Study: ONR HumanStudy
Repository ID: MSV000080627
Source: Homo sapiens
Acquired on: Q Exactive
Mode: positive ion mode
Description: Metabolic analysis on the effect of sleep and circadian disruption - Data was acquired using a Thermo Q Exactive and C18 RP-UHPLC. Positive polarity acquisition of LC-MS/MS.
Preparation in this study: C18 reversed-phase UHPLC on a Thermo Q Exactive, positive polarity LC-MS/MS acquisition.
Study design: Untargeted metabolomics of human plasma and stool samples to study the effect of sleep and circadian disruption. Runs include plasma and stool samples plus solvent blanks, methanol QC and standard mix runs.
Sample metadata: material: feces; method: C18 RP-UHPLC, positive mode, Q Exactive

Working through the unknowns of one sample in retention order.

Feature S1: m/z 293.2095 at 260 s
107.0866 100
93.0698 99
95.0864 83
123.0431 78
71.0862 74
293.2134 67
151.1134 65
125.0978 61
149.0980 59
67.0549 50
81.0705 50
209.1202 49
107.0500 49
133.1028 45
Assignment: Likely formula C18H28O3 ([M+H]+, ion C18H29O3+). A better scan would help confirm this.

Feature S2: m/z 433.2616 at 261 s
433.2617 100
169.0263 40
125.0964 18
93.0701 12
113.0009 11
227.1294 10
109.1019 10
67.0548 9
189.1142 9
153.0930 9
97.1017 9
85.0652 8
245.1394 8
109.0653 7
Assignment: By mass alone: 109.1019 C8H13+, 93.0701 C7H9+, 67.0548 C5H7+.

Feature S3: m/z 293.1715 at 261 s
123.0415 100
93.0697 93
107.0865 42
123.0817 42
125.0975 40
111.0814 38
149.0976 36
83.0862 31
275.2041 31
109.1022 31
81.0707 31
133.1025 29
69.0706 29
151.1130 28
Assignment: Tentative composition C17H25O4+. A better scan would help confirm this.

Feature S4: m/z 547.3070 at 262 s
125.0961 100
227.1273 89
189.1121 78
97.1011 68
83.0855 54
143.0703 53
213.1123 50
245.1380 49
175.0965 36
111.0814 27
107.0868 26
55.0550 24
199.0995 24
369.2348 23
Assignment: Tentative composition C27H47O11+.

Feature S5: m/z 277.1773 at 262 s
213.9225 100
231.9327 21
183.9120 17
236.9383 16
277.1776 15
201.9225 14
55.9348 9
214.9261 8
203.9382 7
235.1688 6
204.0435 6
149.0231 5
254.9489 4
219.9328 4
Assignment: Composition C17H25O3+; not identified further. A better scan would help confirm this. Some main peaks are unassigned, so the spectrum may be mixed.

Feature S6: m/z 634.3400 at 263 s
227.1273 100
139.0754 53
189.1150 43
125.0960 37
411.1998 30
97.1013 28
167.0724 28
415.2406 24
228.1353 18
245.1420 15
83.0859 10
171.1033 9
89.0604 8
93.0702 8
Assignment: Tentative composition C30H52NO13+.

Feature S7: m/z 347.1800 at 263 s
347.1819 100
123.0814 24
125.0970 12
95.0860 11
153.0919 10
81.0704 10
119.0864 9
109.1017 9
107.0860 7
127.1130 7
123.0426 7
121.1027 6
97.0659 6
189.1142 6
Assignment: Tentative composition C18H28NaO5+. Another ion of the same compound would help confirm this.

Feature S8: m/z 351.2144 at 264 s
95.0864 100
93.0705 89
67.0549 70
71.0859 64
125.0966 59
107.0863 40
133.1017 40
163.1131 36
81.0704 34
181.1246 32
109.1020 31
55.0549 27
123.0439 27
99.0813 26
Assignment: Main product ions: 95.0864 C7H11+, 93.0705 C7H9+. Tentative composition C20H31O5+.

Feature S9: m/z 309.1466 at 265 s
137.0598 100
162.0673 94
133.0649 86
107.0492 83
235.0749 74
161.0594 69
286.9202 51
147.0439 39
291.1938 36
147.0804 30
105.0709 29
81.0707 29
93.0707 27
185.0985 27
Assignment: By mass alone: 105.0709 C8H9+, 93.0707 C7H9+, 81.0707 C6H9+. Formula candidates: C20H21O3+ (score 0.45, explains 75%); C12H25N2O5S+ (score 0.14, explains 86%).

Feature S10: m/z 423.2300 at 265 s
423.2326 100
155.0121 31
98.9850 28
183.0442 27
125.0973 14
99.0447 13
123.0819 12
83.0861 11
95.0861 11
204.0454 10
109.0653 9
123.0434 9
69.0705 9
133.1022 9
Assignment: By mass alone: 125.0973 C8H13O+, 95.0861 C7H11+, 83.0861 C6H11+.

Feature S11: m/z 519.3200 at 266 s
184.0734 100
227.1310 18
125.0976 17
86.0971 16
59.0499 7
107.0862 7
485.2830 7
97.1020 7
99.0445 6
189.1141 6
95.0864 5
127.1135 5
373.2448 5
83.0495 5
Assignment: Tentative composition C25H48N2O7P+. Another ion of the same compound would help confirm this.

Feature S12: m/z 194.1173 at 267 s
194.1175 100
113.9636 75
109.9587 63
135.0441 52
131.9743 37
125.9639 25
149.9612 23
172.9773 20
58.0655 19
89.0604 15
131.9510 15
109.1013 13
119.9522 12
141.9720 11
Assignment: Losses from the precursor: C3H9N to 135.0441. Tentative composition C11H16NO2+. Some main peaks are unassigned, so the spectrum may be mixed.

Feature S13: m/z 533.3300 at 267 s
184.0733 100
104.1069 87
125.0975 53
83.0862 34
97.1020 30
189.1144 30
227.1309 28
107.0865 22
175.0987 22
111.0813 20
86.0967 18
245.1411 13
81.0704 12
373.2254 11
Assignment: By mass alone: 104.1069 C5H14NO+, 97.1020 C7H13+, 83.0862 C6H11+. Often a marker: 104.1069 (choline); isomers are possible.

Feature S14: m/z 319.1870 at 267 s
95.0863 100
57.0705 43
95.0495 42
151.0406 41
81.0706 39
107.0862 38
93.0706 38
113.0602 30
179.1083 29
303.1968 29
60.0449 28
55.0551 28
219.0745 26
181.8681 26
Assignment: By mass alone: 95.0863 C7H11+, 81.0706 C6H9+, 57.0705 C4H9+. Formula candidates: C14H27N2O6+ (score 0.16, explains 82%).

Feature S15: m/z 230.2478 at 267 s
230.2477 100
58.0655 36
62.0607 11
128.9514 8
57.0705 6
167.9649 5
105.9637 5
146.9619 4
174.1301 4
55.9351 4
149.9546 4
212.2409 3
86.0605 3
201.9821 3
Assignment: Likely formula C14H31NO ([M+H]+, ion C14H32NO+).

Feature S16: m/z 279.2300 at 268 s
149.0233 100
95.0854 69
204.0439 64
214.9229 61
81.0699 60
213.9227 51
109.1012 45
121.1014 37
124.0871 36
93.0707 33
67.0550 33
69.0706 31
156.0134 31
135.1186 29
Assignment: Tentative composition C18H31O2+.

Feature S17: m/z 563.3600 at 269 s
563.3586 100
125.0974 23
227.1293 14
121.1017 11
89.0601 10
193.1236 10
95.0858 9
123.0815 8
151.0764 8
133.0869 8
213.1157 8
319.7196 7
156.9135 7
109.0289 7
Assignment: By mass alone: 125.0974 C8H13O+, 121.1017 C9H13+, 89.0601 C4H9O2+. Often a marker: 89.0601 (polyethylene glycol unit); isomers are possible. Formula candidates: C32H51O8+ (score 0.13, explains 82%).

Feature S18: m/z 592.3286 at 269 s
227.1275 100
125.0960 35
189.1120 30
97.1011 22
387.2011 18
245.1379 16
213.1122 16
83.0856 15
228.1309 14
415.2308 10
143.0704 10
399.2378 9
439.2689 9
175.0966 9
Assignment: Main product ions: 227.1275 C12H19O4+, 189.1120 C9H17O4+, 125.0960 C8H13O+, 97.1011 C7H13+. Tentative composition C28H50NO12+.

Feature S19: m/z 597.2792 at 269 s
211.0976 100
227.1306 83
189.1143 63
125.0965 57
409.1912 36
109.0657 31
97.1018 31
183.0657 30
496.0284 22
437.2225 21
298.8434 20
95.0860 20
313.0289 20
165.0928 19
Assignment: By mass alone: 109.0657 C7H9O+, 97.1018 C7H13+, 95.0860 C7H11+.

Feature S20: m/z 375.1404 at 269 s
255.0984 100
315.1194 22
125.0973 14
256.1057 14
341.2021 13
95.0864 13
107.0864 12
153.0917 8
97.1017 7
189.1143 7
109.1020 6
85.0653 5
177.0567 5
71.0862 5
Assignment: Losses from the precursor: C2H4O2 to 315.1194. Likely formula C18H24O7 ([M+Na]+, ion C18H24NaO7+). A better scan would help confirm this.

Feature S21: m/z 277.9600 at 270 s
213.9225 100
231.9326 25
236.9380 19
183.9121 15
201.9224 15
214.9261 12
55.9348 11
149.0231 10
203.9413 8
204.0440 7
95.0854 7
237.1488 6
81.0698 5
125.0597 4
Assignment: Likely inorganic or metal-containing ion.

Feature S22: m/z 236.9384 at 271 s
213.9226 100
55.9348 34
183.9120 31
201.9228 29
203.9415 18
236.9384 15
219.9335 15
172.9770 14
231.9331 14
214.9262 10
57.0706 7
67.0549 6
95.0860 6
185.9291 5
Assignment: Likely inorganic or metal-containing ion.

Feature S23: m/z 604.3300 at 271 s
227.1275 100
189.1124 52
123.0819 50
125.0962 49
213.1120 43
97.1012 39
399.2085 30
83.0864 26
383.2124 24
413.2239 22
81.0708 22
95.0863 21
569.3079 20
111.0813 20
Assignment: Tentative composition C29H50NO12+. Another ion of the same compound would help confirm this.

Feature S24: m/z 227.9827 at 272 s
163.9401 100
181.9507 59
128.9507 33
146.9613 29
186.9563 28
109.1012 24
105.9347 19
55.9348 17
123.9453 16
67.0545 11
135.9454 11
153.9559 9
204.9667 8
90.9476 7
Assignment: Likely inorganic or metal-containing ion.

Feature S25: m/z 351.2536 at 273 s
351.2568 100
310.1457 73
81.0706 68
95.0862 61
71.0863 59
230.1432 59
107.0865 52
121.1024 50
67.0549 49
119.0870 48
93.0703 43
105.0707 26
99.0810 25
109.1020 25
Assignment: Peaks explained: 95.0862 C7H11+, 81.0706 C6H9+. Composition C21H35O4+; not identified further.

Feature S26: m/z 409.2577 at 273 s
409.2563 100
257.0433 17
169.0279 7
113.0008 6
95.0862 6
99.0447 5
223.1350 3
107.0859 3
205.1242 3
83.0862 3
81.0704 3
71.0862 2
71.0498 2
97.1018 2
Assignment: Likely formula C21H38O6 ([M+Na]+, ion C21H38NaO6+). Another ion of the same compound would help confirm this.

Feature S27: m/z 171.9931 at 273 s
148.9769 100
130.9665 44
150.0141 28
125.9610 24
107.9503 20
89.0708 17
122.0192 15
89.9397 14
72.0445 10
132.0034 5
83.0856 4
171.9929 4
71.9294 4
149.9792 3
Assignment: Likely inorganic or metal-containing ion.

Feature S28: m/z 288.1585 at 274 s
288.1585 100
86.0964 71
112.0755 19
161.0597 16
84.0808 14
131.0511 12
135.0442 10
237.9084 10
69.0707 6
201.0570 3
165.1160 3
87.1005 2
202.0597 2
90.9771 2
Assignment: [M+H]+ of C17H21NO3; a weak lead is Piperanine, O=C(C=CCCc1ccc2c(c1)OCO2)N1CCCCC1 or something close to it. Class: Benzodioxoles.

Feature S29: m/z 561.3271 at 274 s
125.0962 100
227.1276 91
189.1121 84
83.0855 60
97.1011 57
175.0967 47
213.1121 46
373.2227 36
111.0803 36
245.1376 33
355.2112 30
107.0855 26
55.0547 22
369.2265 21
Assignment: Tentative composition C28H49O11+.
